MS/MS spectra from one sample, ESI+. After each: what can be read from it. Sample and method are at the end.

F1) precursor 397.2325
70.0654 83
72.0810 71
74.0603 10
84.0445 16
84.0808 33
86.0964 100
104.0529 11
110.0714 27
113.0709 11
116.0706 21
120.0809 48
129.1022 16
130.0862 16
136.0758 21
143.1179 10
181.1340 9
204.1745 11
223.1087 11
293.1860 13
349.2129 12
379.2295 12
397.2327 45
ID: By mass alone: 120.0809 C8H10N+, 116.0706 C5H10NO2+, 113.0709 C5H9N2O+, 86.0964 C5H12N+, 84.0808 C5H10N+, 84.0445 C4H6NO+, 74.0603 C3H8NO+, 72.0810 C4H10N+, 70.0654 C4H8N+. Possible markers: 120.0809 (phenylalanine immonium), 86.0964 (leucine or isoleucine immonium), 84.0808 (lysine or pipecolate immonium). Candidate ion formulas, none certain: C19H30N6NaO2+ (score 0.38, explains 93%); C20H33N2O6+ (score 0.23, explains 88%). Elutes at 138 s.

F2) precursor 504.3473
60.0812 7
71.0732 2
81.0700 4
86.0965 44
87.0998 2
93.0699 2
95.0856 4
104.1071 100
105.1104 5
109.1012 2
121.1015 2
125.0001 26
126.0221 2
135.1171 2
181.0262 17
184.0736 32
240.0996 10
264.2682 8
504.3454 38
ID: Tentative composition C26H51NO6P+. Another ion of the same compound would help confirm this. Elutes at 311 s.
Peaks:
- 60.0812 = C3H10N+
- 86.0965 = C5H12N+
- 104.1071 = C5H14NO+
- 125.0001 = C2H6O4P+
- 181.0262 = C5H10O5P+
- 184.0736 = C5H15NO4P+
- 240.0996 = C8H19NO5P+
- 264.2682 = C18H34N+
- 504.3454 = precursor

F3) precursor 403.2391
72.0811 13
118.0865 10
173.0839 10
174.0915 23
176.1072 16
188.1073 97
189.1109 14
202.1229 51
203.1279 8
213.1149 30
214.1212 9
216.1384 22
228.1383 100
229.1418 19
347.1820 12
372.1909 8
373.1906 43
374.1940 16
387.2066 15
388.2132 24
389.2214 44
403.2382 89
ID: The ion at 202.1229 would be the monomer if this is a proton-bound dimer. By mass alone: 118.0865 C5H12NO2+, 72.0811 C4H10N+. Candidate ion formulas, none certain: C26H31N2O2+ (score 0.15, explains 82%). Elutes at 336 s.

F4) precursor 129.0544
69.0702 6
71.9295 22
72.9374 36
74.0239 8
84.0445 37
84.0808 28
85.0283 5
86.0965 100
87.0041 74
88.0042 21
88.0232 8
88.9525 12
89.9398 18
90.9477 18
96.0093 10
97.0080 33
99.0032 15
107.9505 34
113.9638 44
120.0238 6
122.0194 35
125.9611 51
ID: By mass alone: 85.0283 C4H5O2+, 84.0445 C4H6NO+, 74.0239 C2H4NO2+, 69.0702 C5H9+. Possible markers: 84.0445 (glutamate or glutamine fragment). Elutes at 540 s.

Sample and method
Organism or sample type: Mus musculus
MS platform: Q-Exactive
Preparation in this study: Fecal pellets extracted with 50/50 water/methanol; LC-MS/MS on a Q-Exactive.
Cage: 11
Setting: On counter
Medium: high-fat diet
Time: collection 3
Genotype: LDLR knockout
Dose: 4 weeks
Material: feces
Latitude and longitude as deposited: 32.84 N, 117.26 W
Treatment: room air control
Extract: 50/50 water/methanol
Dataset: Mouse Fecal Metabolites
